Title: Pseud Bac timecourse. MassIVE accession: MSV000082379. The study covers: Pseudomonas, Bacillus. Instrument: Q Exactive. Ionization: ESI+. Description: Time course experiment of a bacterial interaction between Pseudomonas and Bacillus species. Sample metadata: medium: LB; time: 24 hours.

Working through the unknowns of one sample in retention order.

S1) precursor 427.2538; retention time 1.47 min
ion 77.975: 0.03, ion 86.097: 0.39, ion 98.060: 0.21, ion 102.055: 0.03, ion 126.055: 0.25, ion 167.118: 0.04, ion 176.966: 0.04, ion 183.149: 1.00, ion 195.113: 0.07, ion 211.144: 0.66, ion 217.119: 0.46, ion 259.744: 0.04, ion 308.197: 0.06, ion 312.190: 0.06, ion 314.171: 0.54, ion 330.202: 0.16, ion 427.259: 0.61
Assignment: Small ions: 126.055 C6H8NO2+, 98.060 C5H8NO+, 86.097 C5H12N+. Often a marker: 86.097 (leucine or isoleucine immonium); isomers are possible.

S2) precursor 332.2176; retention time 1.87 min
ion 86.096: 1.00 [C5H12N+], ion 118.086: 0.10 [C5H12NO2+], ion 125.107: 0.03, ion 142.123: 0.27 [C8H16NO+ (C7H14N2O4 lost)], ion 152.107: 0.05 [C9H14NO+ (C6H16N2O4 lost)], ion 169.134: 0.04, ion 173.128: 0.10 [C8H17N2O2+ (C7H13NO3 lost)], ion 183.113: 0.03, ion 187.144: 0.51 [C9H19N2O2+ (C6H11NO3 lost)], ion 197.128: 0.05 [C10H17N2O2+ (C5H13NO3 lost)], ion 201.123: 0.07 [C9H17N2O3+ (C6H13NO2 lost)], ion 215.139: 0.43 [C10H19N2O3+ (C5H11NO2 lost)], ion 219.134: 0.49 [C9H19N2O4+ (C6H11NO lost)], ion 229.118: 0.03, ion 314.207: 0.05 [C15H28N3O4+ (H2O lost)], ion 332.218: 0.02 [C15H30N3O5+ (precursor)]
Assignment: Tentatively Ile-Thr-Val, CCC(C)C(N)C(=O)NC(C(=O)NC(C(=O)O)C(C)C)C(C)O or a related isomer (C15H29N3O5, [M+H]+). Likely class: Polypeptides.
Chance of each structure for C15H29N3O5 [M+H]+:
  Ile-Thr-Val, CCC(C)C(N)C(=O)NC(C(=O)NC(C(=O)O)C(C)C)C(C)O: 41%
  Leu-Thr-Val, CC(C)CC(N)C(=O)NC(C(=O)NC(C(=O)O)C(C)C)C(C)O: 7%
  not listed: 52%

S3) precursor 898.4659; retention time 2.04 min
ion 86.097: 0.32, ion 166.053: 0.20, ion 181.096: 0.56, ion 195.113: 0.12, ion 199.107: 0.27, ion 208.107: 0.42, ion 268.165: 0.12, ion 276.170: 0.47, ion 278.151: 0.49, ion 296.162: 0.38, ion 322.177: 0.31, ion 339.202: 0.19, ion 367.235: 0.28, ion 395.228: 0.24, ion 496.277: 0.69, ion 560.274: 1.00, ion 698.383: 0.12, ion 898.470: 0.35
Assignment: Small ions: 86.097 C5H12N+. Often a marker: 86.097 (leucine or isoleucine immonium); isomers are possible.

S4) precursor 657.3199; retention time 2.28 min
ion 86.096: 0.05 [C5H12N+], ion 118.087: 0.02 [C5H12NO2+], ion 183.149: 0.01 [C10H19N2O+], ion 244.131: 0.01, ion 274.152: 0.04 [C13H21N3NaO2+], ion 316.163: 0.03 [C15H23N3NaO3+], ion 336.154: 0.01 [C14H23N3NaO5+], ion 362.169: 0.04 [C16H25N3NaO5+], ion 428.258: 0.03, ion 429.262: 0.06, ion 430.264: 0.03 [C17H37N5NaO6+], ion 459.220: 0.09, ion 510.270: 0.01, ion 556.275: 0.24, ion 595.321: 0.14 [C29H44N6NaO6+ (CH2O3 lost)], ion 613.298: 0.03, ion 639.309: 0.05 [C30H44N6NaO8+ (H2O lost)], ion 657.322: 1.00 [C30H46N6NaO9+ (precursor)]
Assignment: C30H46N6NaO9+; most likely C30H46N6O9 as [M+Na]+. No structure assigned. Likely class: Polypeptides. A better scan would help confirm this.
Chance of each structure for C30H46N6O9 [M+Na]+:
  CC(C)CC(NC(=O)C1CCCN1C(=O)C1CCC(=O)N1)C(=O)N1CCCC1C(=O)N1CCCC1C(=O)NC(C(=O)O)C(C)O (in silico): 11%
  CCC(C)C(NC(=O)C1CCCN1C(=O)C1CCC(=O)N1)C(=O)N1CCCC1C(=O)N1CCCC1C(=O)NC(C(=O)O)C(C)O (in silico): 7%
  not listed: 82%

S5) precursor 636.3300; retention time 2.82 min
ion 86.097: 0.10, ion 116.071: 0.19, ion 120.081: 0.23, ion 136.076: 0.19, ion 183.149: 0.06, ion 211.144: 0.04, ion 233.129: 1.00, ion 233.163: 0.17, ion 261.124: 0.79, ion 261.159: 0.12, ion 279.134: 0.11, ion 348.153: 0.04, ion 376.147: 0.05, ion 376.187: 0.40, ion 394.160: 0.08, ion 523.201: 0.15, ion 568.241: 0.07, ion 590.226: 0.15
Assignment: Small ions: 136.076 C8H10NO+, 120.081 C8H10N+, 116.071 C5H10NO2+, 86.097 C5H12N+. Often a marker: 136.076 (tyrosine immonium), 120.081 (phenylalanine immonium); isomers are possible.

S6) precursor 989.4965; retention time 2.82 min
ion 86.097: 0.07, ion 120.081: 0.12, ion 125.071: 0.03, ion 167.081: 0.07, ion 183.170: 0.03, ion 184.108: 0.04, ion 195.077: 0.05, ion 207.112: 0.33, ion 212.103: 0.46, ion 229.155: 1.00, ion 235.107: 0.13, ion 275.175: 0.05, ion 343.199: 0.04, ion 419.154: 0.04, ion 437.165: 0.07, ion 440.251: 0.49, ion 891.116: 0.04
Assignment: Small ions: 120.081 C8H10N+, 86.097 C5H12N+.

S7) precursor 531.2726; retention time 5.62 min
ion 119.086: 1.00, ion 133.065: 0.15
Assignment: Candidate ion formulas, none certain: C26H44O9P+ 0.61; C25H43N2O8S+ 0.16; C33H39O6+ 0.11. Top candidate: [M+H]+ of C26H43O9P. Under C26H44O9P+: fragments: 133.065 C9H9O+, 119.086 C9H11+.

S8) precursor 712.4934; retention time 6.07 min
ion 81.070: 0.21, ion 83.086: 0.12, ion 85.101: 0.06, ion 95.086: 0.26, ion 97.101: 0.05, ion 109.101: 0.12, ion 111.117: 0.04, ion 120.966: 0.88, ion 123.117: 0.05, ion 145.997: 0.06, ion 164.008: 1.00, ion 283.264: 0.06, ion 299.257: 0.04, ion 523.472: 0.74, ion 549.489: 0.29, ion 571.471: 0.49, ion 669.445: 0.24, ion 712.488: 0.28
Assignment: Small ions: 109.101 C8H13+, 95.086 C7H11+, 85.101 C6H13+, 83.086 C6H11+, 81.070 C6H9+.
